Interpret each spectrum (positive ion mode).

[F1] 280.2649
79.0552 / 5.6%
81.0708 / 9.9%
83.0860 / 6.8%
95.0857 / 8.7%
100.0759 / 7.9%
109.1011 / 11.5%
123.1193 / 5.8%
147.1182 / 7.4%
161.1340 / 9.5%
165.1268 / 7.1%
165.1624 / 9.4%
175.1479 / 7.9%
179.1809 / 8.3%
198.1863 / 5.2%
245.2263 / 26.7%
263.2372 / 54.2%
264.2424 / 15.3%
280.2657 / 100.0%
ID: Likely formula C18H33NO ([M+H]+, ion C18H34NO+). RT 5.6 min.
Fragment ions: 280.2657 C18H34NO+ precursor; 263.2372 C18H31O+; 245.2263 C18H29+; 198.1863 C12H24NO+; 179.1809 C13H23+; 165.1268 C11H17O+; 147.1182 C11H15+; 109.1011 C8H13+; 100.0759 C5H10NO+; 95.0857 C7H11+; 83.0860 C6H11+; 81.0708 C6H9+; 79.0552 C6H7+

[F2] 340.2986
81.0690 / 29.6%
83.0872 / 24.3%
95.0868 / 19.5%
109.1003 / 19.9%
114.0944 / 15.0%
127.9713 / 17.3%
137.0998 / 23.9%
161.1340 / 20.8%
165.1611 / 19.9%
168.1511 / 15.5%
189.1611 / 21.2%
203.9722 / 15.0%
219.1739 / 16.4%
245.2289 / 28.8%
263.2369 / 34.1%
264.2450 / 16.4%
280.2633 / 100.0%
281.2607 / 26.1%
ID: Not annotated. RT 5.6 min.

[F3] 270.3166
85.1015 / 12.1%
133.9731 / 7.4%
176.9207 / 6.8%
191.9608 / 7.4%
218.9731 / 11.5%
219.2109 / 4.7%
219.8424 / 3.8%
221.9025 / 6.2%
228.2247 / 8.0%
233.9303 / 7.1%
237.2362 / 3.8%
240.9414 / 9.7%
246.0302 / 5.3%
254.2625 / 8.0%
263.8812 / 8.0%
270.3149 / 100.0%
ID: Ion formula probably C18H40N+. RT 5.2 min.

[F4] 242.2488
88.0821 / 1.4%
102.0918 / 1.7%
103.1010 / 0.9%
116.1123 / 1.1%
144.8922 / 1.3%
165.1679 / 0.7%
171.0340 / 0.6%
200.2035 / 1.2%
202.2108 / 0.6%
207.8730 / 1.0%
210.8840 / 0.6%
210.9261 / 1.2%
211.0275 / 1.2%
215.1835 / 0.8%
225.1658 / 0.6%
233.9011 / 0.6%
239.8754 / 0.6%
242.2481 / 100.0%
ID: Ion formula C15H32NO+; adduct and structure open. This scan alone may not settle the call. RT 5.3 min.

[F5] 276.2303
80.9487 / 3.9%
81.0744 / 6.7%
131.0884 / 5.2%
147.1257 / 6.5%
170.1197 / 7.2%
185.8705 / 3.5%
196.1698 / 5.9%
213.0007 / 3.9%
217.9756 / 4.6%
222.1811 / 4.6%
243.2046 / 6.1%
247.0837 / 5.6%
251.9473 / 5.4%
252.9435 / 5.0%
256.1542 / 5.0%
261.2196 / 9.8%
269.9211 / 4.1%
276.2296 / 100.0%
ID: Ion formula C16H31NNaO+; adduct and structure open. Another ion of the same compound would help confirm this. RT 5.2 min.

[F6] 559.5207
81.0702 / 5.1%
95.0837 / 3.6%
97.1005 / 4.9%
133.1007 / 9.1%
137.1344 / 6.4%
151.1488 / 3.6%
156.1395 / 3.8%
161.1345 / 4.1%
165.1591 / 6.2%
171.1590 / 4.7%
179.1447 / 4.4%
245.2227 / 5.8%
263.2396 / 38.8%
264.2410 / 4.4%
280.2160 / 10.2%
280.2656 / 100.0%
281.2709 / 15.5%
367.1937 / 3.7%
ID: Tentatively the lipid FA 18:2 amide (C18H33NO, [2M+H]+). Another ion of the same compound would help confirm this. RT 5.6 min.
Fragment ions: 280.2656 C18H34NO+; 280.2160 C16H28N2O2+•; 245.2227 C13H29N2O2+; 179.1447 C12H19O+; 133.1007 C10H13+; 97.1005 C7H13+; 81.0702 C6H9+

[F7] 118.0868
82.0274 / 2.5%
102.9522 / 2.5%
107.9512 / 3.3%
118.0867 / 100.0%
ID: Ion formula probably C5H12NO2+. RT 5.4 min.

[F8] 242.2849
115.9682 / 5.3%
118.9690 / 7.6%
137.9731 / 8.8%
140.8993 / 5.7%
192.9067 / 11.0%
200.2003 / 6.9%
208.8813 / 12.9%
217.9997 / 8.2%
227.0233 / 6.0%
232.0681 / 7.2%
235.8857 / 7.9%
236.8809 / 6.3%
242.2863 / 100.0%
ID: Ion formula probably C16H36N+. RT 5.9 min.

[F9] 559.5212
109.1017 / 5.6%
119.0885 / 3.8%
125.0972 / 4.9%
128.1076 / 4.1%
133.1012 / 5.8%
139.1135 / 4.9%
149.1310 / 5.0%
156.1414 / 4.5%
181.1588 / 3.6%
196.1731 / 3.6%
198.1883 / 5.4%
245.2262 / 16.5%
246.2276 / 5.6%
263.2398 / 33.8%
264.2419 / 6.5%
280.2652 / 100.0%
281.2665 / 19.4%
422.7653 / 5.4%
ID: Tentatively the lipid FA 18:2 amide (C18H33NO, [2M+H]+). Another ion of the same compound would help confirm this. RT 5.6 min.
Fragment ions: 280.2652 C18H34NO+; 245.2262 C18H29+; 133.1012 C10H13+; 128.1076 C7H14NO+; 125.0972 C8H13O+; 109.1017 C8H13+

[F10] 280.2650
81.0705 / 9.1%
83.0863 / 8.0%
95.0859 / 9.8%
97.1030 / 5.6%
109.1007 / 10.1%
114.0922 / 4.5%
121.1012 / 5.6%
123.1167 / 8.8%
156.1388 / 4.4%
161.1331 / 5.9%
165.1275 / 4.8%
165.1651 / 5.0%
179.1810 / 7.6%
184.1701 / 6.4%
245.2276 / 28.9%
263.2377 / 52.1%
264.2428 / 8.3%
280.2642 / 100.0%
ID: Tentatively the lipid FA 18:2 amide (C18H33NO, [M+H]+). RT 5.6 min.
Fragment ions: 280.2642 C18H34NO+ precursor; 263.2377 C18H31O+; 245.2276 C18H29+; 184.1701 C11H22NO+; 179.1810 C13H23+; 165.1651 C12H21+; 165.1275 C11H17O+; 156.1388 C9H18NO+; 123.1167 C9H15+; 121.1012 C9H13+; 114.0922 C6H12NO+; 109.1007 C8H13+; 95.0859 C7H11+; 83.0863 C6H11+; 81.0705 C6H9+

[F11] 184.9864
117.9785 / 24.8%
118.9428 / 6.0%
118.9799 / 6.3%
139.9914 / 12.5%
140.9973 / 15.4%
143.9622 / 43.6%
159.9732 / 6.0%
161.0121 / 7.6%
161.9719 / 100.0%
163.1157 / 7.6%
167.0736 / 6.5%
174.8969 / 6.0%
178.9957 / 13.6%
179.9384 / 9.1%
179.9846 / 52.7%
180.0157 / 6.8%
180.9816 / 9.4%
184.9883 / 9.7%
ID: Reads as inorganic or metal-containing ion. This scan alone may not settle the call. RT 5.4 min.

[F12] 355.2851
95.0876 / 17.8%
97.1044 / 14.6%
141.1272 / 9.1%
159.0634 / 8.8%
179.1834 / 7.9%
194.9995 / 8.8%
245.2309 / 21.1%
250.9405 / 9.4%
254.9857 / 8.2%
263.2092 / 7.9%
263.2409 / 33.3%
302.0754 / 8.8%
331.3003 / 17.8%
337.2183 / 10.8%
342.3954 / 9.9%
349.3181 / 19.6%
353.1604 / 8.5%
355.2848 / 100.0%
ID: Ion formula probably C21H39O4+. Much of the strong signal is not assigned to this ion. RT 5.9 min.

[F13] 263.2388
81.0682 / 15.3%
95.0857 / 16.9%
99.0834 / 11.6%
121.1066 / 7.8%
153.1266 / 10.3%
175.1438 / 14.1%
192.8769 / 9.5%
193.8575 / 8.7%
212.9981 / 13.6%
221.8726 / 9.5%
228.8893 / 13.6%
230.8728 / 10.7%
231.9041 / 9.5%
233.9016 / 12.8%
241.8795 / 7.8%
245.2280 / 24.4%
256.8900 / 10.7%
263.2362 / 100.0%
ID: Ion formula C18H31O+; adduct and structure open. This scan alone may not settle the call. RT 5.6 min.

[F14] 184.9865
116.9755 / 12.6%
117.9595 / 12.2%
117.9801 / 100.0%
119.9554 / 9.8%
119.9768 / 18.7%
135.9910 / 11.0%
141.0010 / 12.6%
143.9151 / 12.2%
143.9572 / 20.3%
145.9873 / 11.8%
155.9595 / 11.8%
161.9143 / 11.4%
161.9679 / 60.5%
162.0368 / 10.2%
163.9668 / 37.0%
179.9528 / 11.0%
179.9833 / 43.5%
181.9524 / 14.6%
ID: Reads as inorganic or metal-containing ion. RT 5.4 min.

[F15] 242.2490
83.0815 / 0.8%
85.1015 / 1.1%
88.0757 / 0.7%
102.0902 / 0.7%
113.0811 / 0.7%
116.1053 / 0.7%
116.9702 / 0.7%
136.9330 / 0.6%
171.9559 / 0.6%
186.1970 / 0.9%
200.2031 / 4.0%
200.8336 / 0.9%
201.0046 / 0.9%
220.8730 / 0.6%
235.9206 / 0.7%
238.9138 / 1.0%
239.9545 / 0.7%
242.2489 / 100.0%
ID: Likely formula C15H31NO ([M+H]+, ion C15H32NO+). RT 5.3 min.

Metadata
Sample origin: Mus musculus
Mass spectrometer: maXis
Preparation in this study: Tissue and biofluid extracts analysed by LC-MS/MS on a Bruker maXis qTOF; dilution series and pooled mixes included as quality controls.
Run details: treatment: poly I:C, Streptococcus; material: serum
Dataset: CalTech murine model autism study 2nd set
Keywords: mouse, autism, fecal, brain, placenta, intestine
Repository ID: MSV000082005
